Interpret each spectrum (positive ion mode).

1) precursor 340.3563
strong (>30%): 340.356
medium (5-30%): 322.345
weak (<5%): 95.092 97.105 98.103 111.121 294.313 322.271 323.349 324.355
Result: Composition C22H46NO+; not identified further. This scan alone may not settle the call. Eluted at 9.5 min.

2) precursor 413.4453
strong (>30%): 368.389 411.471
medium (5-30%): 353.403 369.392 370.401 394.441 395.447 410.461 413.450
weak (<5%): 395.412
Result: Tentative composition C26H57N2O+. Another ion of the same compound would help confirm this. Some main peaks are unassigned, so the spectrum may be mixed. Eluted at 9.7 min.

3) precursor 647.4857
strong (>30%): 247.134 [C15H19O3+] 407.274 559.399 [C32H56NaO6+ (C5H12O lost)] 560.400
medium (5-30%): 153.052 198.051 209.117 [C10H18NaO3+] 211.058 [C8H12NaO5+] 223.133 229.142 [C10H22NaO4+] 263.160 277.221 279.229 [C16H32NaO2+] 295.151 303.160 304.160 313.273 [C19H37O3+] 335.210 [C16H31O7+] 335.261 [C21H35O3+] 411.362 [C27H48NaO+] 463.349 518.388 519.397 520.400 629.478 [C37H66NaO6+ (H2O lost)] 630.480 645.473 647.477
Result: Tentative composition C37H68NaO7+. Eluted at 9.2 min.

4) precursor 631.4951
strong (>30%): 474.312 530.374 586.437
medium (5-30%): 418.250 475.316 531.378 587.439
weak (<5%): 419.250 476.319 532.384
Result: Tentative composition C37H68NaO6+. This scan alone may not settle the call. Some main peaks are unassigned, so the spectrum may be mixed. Eluted at 9.7 min.

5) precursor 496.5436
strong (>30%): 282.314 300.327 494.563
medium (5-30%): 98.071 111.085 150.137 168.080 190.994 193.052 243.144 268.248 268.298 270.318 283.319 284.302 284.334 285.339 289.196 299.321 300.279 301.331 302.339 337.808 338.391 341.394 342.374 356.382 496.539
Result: Tentative composition C33H70NO+. This scan alone may not settle the call. Eluted at 10.1 min.

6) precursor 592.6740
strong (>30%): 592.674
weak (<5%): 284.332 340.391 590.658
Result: Composition C41H86N+; not identified further. This scan alone may not settle the call. Eluted at 9.1 min.

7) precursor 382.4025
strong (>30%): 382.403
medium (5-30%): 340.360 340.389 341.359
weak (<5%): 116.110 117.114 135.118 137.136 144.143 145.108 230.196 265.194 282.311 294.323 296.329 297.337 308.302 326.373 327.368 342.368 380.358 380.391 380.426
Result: Tentative composition C25H52NO+. This scan alone may not settle the call. Eluted at 9.5 min.

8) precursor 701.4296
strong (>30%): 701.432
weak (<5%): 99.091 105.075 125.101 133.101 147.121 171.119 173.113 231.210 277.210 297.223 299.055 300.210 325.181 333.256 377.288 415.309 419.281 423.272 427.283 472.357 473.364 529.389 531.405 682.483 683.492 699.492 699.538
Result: Low-mass fragments fit 133.101 C10H13+, 99.091 C5H11N2+. Eluted at 9.2 min.

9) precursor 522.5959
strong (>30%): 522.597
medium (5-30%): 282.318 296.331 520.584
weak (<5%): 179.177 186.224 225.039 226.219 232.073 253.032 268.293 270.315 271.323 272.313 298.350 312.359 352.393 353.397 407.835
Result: Composition C36H76N+; not identified further. Eluted at 9.2 min.

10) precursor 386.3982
strong (>30%): 282.315 [C19H40N+] 284.330 300.326 [C19H42NO+ (C5H10O lost)] 368.388 [C24H50NO+ (H2O lost)]
medium (5-30%): 283.318 285.336 301.326 369.395 386.394
weak (<5%): 323.331 [C22H43O+ (C2H9NO lost)]
Result: Ion C24H52NO2+, likely [M+H]+ of C24H51NO2; structure open. Confidence 0.72. Eluted at 9.4 min.

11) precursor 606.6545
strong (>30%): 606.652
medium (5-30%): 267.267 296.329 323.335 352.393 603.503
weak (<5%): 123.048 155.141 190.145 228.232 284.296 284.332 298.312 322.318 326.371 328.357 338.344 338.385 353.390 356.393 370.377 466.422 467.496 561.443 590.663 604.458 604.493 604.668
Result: Reads as siloxane background ion. This scan alone may not settle the call. Confidence 0.93. Eluted at 10.1 min.

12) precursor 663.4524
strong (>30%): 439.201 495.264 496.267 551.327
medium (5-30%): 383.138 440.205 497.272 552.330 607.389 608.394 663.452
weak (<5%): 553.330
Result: Tentative composition C42H64O4P+. Another ion of the same compound would help confirm this. Eluted at 10.2 min.

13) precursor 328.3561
strong (>30%): 282.316 [C19H40N+ (C2H6O lost)]
medium (5-30%): 132.143 156.175 [C10H22N+] 283.316 326.381 328.360 [precursor]
weak (<5%): 284.337
Result: Tentative composition C21H46NO+. The call may need more than this one scan. Confidence 0.61. Eluted at 10.1 min.

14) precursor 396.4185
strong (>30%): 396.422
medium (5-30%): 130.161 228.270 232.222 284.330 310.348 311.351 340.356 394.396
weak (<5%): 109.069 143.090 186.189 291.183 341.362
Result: Tentative composition C26H54NO+. Eluted at 9.8 min.

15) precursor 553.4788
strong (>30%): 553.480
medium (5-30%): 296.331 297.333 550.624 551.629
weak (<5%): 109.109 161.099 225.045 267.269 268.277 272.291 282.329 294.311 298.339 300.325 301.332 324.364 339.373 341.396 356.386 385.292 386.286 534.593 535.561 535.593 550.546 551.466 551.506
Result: Tentative composition C32H66NaO5+. Another ion of the same compound would help confirm this. Eluted at 9.7 min.

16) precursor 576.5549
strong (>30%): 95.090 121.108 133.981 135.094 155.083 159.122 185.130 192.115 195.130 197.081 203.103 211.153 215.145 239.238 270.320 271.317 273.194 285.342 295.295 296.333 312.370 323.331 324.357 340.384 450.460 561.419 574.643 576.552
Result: Tentative composition C34H74NO5+. This scan alone may not settle the call. Some main peaks are unassigned, so the spectrum may be mixed. Eluted at 9.7 min.

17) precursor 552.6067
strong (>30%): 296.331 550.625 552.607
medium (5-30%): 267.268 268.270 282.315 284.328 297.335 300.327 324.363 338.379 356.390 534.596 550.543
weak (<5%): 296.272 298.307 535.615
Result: Tentative composition C37H78NO+. Eluted at 9.6 min.

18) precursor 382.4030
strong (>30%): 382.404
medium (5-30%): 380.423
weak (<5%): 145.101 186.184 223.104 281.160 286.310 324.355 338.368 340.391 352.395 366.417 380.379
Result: Tentative composition C25H52NO+. This scan alone may not settle the call. Eluted at 9.9 min.

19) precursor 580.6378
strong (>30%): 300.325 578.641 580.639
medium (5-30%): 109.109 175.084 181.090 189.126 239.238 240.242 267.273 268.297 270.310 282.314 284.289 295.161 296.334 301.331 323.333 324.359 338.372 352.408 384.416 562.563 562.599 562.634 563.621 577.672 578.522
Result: Tentative composition C39H82NO+. Eluted at 9.8 min.

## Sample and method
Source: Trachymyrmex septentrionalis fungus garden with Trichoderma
Mass spectrometer: impact
Study design: Extracts of Trachymyrmex septentrionalis fungus garden and ants (adults, and treated groups) colonized or treated with three Trichoderma strains, compared with PBS control. The design aims to profile metabolites produced by Trichoderma in fungus gardens.
Treatment: Trichoderma sp. JKS1921
Material: fungus garden
Extract: dichloromethane-methanol 2:1
Study: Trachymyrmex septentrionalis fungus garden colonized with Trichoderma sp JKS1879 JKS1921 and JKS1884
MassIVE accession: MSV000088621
